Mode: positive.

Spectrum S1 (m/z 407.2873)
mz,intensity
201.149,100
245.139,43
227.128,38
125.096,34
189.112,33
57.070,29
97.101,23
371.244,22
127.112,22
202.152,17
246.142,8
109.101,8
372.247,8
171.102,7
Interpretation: By mass alone: 109.101 C8H13+, 97.101 C7H13+, 57.070 C4H9+. Elutes at 227 s.

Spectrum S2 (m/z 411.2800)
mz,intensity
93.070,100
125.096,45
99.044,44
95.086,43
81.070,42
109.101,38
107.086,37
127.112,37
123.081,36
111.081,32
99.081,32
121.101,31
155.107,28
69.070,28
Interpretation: By mass alone: 109.101 C8H13+, 107.086 C8H11+, 95.086 C7H11+, 93.070 C7H9+, 81.070 C6H9+, 69.070 C5H9+. Elutes at 234 s.

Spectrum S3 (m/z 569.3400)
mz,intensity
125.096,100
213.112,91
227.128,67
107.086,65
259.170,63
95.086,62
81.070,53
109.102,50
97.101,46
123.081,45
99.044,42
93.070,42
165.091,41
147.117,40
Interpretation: By mass alone: 147.117 C11H15+, 109.102 C8H13+, 107.086 C8H11+, 97.101 C7H13+, 95.086 C7H11+, 93.070 C7H9+, 81.070 C6H9+. Candidate ion formulas, none certain: C34H50O5P+ (score 0.10, explains 100%). Elutes at 235 s.

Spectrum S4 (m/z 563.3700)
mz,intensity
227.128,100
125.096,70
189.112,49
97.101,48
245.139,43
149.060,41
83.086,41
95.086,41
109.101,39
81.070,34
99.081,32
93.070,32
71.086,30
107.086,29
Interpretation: By mass alone: 109.101 C8H13+, 107.086 C8H11+, 97.101 C7H13+, 95.086 C7H11+, 93.070 C7H9+, 83.086 C6H11+, 81.070 C6H9+, 71.086 C5H11+. Candidate ion formulas, none certain: C31H51N2O7+ (score 0.23, explains 100%); C29H56O8P+ (score 0.16, explains 100%). Elutes at 239 s.

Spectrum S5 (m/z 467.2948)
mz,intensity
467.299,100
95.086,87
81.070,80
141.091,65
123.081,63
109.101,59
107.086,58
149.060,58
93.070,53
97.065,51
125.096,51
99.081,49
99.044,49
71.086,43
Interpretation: By mass alone: 109.101 C8H13+, 107.086 C8H11+, 95.086 C7H11+, 93.070 C7H9+, 81.070 C6H9+, 71.086 C5H11+. Candidate ion formulas, none certain: C33H39O2+ (score 0.41, explains 100%). Elutes at 243 s.

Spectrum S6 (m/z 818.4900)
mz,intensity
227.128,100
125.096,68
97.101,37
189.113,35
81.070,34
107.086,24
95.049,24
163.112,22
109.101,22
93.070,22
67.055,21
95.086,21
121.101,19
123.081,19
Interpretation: By mass alone: 109.101 C8H13+, 107.086 C8H11+, 97.101 C7H13+, 95.086 C7H11+, 93.070 C7H9+, 81.070 C6H9+, 67.055 C5H7+. Elutes at 247 s.

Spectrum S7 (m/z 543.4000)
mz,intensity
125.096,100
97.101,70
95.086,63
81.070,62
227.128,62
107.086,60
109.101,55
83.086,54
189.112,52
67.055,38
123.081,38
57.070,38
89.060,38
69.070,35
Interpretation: By mass alone: 109.101 C8H13+, 107.086 C8H11+, 97.101 C7H13+, 95.086 C7H11+, 89.060 C4H9O2+, 83.086 C6H11+, 81.070 C6H9+, 69.070 C5H9+, 67.055 C5H7+, 57.070 C4H9+. Candidate ion formulas, none certain: C29H55N2O7+ (score 0.14, explains 100%). Elutes at 248 s.

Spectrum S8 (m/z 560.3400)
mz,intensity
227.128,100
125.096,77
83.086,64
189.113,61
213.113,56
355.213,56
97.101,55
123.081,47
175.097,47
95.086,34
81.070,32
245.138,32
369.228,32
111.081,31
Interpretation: Ion formula probably C28H50NO10+. Elutes at 249 s.
Peak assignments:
- 81.070 C6H9+
- 83.086 C6H11+
- 95.086 C7H11+
- 97.101 C7H13+
- 111.081 C7H11O+
- 175.097 C8H15O4+
- 189.113 C9H17O4+
- 213.113 C11H17O4+
- 227.128 C12H19O4+
- 245.138 C12H21O5+
- 355.213 C19H31O6+
- 369.228 C20H33O6+

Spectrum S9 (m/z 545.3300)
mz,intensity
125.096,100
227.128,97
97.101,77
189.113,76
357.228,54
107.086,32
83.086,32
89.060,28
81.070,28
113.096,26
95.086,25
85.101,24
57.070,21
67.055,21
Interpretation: Ion formula probably C28H49O10+. Elutes at 250 s.
Peak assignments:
- 57.070 C4H9+
- 67.055 C5H7+
- 81.070 C6H9+
- 83.086 C6H11+
- 85.101 C6H13+
- 89.060 C4H9O2+
- 95.086 C7H11+
- 97.101 C7H13+
- 107.086 C8H11+
- 113.096 C7H13O+
- 189.113 C9H17O4+
- 227.128 C12H19O4+
- 357.228 C19H33O6+

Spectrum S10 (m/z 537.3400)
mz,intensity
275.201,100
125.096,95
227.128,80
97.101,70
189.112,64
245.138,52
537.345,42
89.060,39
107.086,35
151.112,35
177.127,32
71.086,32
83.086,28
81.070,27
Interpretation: Ion formula probably C30H49O8+. A better scan would help confirm this. Elutes at 252 s.
Peak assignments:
- 71.086 C5H11+
- 81.070 C6H9+
- 83.086 C6H11+
- 97.101 C7H13+
- 107.086 C8H11+
- 151.112 C10H15O+
- 177.127 C12H17O+
- 189.112 C9H17O4+
- 227.128 C12H19O4+
- 245.138 C12H21O5+
- 275.201 C18H27O2+
- 537.345 C30H49O8+ precursor

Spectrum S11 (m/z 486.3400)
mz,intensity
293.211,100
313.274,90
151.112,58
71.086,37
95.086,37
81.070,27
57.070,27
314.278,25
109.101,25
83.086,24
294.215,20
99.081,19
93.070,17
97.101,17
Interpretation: By mass alone: 109.101 C8H13+, 97.101 C7H13+, 95.086 C7H11+, 93.070 C7H9+, 83.086 C6H11+, 81.070 C6H9+, 71.086 C5H11+, 57.070 C4H9+. Candidate ion formulas, none certain: C26H48NO7+ (score 0.12, explains 91%). Elutes at 252 s.

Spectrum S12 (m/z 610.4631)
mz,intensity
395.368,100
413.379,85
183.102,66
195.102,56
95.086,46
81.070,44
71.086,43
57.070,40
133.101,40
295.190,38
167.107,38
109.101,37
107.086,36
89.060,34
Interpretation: By mass alone: 133.101 C10H13+, 109.101 C8H13+, 107.086 C8H11+, 95.086 C7H11+, 89.060 C4H9O2+, 81.070 C6H9+, 71.086 C5H11+, 57.070 C4H9+. Elutes at 305 s.

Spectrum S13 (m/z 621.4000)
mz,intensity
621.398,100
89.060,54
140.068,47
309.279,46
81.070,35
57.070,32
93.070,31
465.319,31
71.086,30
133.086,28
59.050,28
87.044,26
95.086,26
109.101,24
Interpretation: Ion formula probably C35H57O9+. Elutes at 312 s.
Peak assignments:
- 57.070 C4H9+
- 59.050 C3H7O+
- 71.086 C5H11+
- 81.070 C6H9+
- 87.044 C4H7O2+
- 93.070 C7H9+
- 95.086 C7H11+
- 109.101 C8H13+
- 309.279 C20H37O2+
- 465.319 C27H45O6+
- 621.398 C35H57O9+ precursor

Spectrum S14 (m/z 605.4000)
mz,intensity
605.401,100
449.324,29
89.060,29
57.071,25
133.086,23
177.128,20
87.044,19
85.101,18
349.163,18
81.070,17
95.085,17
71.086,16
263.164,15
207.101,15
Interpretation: Ion formula probably C33H58NaO8+. Elutes at 318 s.
Peak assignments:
- 57.071 C4H9+
- 71.086 C5H11+
- 81.070 C6H9+
- 85.101 C6H13+
- 87.044 C4H7O2+
- 95.085 C7H11+
- 177.128 C12H17O+
- 207.101 C12H15O3+
- 263.164 C16H23O3+
- 349.163 C17H26NaO6+
- 605.401 C33H58NaO8+ precursor

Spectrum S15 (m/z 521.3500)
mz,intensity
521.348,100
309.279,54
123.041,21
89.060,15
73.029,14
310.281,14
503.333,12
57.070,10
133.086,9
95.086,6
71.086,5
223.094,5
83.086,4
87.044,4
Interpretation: By mass alone: 95.086 C7H11+, 89.060 C4H9O2+, 87.044 C4H7O2+, 83.086 C6H11+, 73.029 C3H5O2+, 71.086 C5H11+, 57.070 C4H9+. Elutes at 318 s.

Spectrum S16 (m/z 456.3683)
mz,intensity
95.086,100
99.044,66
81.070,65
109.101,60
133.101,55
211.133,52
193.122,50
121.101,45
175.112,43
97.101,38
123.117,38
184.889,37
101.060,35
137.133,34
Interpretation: Ion formula probably C26H50NO5+. This ion alone may not settle the call. Elutes at 320 s.
Peak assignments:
- 81.070 C6H9+
- 95.086 C7H11+
- 97.101 C7H13+
- 99.044 C5H7O2+
- 101.060 C5H9O2+
- 109.101 C8H13+
- 123.117 C9H15+
- 133.101 C10H13+
- 137.133 C10H17+
- 175.112 C12H15O+
- 193.122 C12H17O2+
- 211.133 C12H19O3+

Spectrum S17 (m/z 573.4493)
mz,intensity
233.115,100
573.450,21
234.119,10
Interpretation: Ion formula probably C36H61O5+. A better scan would help confirm this. Elutes at 383 s.

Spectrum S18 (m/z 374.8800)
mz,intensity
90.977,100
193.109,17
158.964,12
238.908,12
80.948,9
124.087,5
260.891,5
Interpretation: Reads as inorganic or metal-containing ion. Elutes at 465 s.

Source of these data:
Species: Homo sapiens
Mass spectrometer: Q Exactive
Material: arm skin swab
Extract: ethanol-water (9:1)
Time: day 2
Method: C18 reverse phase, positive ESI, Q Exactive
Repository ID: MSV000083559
